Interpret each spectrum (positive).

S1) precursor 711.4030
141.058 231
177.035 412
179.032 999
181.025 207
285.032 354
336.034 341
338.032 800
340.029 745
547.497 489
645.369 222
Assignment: Reads as multiply charged ion. Another ion of the same compound would help confirm this. Estimated probability 0.90. The spectrum may be mixed. It comes off at 17.2 min. CE 15.

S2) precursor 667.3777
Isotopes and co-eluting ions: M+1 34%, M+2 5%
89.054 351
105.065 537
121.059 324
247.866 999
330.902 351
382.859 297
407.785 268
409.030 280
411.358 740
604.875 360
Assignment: Reads as multiply charged ion. Another ion of the same compound would help confirm this. Estimated probability 0.90. It comes off at 17.2 min. CE 15.

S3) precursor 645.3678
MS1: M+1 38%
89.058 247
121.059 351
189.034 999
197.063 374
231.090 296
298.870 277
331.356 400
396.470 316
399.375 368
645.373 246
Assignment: Reads as multiply charged ion. Another ion of the same compound would help confirm this. Estimated probability 0.90. It comes off at 17.3 min. CE 15.

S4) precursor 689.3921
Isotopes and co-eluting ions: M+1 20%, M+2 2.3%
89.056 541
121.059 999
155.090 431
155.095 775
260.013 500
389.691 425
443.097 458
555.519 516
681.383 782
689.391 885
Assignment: Reads as multiply charged ion. Another ion of the same compound would help confirm this. Estimated probability 0.90. It comes off at 17.3 min. CE 15.

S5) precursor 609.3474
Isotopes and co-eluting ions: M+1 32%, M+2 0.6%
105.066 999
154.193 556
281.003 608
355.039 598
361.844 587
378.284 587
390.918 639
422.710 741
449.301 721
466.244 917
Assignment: Reads as multiply charged ion. Another ion of the same compound would help confirm this. Estimated probability 0.90. It comes off at 19.4 min. CE 15.

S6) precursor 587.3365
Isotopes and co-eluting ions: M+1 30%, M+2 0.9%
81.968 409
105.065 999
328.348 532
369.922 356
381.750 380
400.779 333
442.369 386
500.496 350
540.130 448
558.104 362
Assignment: Reads as multiply charged ion. Another ion of the same compound would help confirm this. Estimated probability 0.90. It comes off at 19.4 min. CE 15.

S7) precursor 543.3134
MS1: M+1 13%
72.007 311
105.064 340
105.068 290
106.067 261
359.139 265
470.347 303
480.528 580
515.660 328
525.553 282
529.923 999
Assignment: Reads as multiply charged ion. Another ion of the same compound would help confirm this. Estimated probability 0.90. It comes off at 19.5 min. CE 15.

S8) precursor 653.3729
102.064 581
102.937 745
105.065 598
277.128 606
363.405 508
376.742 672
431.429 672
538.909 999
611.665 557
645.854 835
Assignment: Reads as multiply charged ion. Another ion of the same compound would help confirm this. Estimated probability 0.90. The spectrum may be mixed. It comes off at 19.5 min. CE 15.

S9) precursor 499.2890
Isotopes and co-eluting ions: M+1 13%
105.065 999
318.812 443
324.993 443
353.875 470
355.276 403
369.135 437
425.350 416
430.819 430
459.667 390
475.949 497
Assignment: Reads as multiply charged ion. Another ion of the same compound would help confirm this. Estimated probability 0.90. It comes off at 19.5 min. CE 15.

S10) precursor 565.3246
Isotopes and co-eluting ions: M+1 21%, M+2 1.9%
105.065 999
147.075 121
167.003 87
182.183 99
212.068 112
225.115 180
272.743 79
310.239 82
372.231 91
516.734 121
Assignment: Reads as multiply charged ion. Another ion of the same compound would help confirm this. Estimated probability 0.90. It comes off at 19.6 min. CE 15.

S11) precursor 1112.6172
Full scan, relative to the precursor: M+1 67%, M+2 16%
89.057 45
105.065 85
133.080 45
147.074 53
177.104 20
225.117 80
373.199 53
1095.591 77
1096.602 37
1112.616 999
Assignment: Precursor loses NH3 to 1095.591. It comes off at 19.6 min. CE 15.

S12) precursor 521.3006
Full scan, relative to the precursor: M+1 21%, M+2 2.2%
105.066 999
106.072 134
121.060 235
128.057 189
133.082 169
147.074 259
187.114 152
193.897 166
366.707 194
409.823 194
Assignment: Reads as multiply charged ion. Another ion of the same compound would help confirm this. Estimated probability 0.90. It comes off at 19.7 min. CE 15.

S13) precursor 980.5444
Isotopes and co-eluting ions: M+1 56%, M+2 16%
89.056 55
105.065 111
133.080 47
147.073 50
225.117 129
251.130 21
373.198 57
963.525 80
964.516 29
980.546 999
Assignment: Not annotated. It comes off at 19.7 min. CE 15.

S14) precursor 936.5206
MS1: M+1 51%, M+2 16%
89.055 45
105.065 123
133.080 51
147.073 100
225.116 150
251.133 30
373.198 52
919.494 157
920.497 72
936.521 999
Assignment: Precursor loses NH3 to 919.494. It comes off at 19.7 min. CE 15.

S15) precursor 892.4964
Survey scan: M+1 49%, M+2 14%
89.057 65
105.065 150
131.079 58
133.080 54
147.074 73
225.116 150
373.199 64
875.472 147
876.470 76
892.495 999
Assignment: Precursor loses NH3 to 875.472. It comes off at 19.7 min. CE 15.

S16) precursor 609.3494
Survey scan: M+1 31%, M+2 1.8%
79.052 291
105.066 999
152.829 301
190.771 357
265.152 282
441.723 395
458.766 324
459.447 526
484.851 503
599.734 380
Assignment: Reads as multiply charged ion. Another ion of the same compound would help confirm this. Estimated probability 0.90. It comes off at 19.8 min. CE 15.

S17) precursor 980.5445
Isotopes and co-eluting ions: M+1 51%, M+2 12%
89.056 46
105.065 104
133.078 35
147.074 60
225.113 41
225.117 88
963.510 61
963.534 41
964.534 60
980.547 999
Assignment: Precursor loses NH3 to 963.510. It comes off at 20.4 min. CE 15.

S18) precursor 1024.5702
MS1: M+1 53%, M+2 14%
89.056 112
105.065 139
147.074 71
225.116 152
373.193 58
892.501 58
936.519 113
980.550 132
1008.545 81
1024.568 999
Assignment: No annotation. It comes off at 20.5 min. CE 15.

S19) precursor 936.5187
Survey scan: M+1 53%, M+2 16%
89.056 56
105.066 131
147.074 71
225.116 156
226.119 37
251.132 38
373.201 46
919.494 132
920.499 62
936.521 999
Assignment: Precursor loses NH3 to 919.494. It comes off at 20.6 min. CE 15.

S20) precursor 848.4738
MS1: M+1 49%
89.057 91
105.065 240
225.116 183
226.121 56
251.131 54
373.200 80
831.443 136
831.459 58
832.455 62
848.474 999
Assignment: Precursor loses NH3 to 831.443. It comes off at 20.6 min. CE 15.

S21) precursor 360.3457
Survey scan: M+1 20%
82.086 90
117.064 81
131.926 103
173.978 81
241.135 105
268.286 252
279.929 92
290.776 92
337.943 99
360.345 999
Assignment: Unassigned. It comes off at 20.8 min. CE 15.

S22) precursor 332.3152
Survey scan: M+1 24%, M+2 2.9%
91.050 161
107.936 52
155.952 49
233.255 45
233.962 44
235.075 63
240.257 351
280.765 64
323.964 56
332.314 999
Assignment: No annotation. It comes off at 21.5 min. CE 15.

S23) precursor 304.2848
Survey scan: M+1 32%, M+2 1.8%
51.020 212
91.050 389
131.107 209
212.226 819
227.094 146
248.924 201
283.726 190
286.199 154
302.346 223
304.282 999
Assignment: No confident match or formula. It comes off at 23.2 min. CE 15.

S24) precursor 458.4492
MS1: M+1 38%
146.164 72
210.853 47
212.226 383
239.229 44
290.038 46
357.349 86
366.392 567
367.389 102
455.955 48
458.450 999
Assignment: Precursor loses C3H9NO2 to 367.389. It comes off at 23.8 min. CE 15.

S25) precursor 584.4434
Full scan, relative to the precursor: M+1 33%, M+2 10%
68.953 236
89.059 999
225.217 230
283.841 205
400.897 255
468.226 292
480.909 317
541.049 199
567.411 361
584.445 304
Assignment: Precursor loses NH3 to 567.411. It comes off at 23.8 min. CE 15.

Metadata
Instrument: Waters SYNAPT G2-S
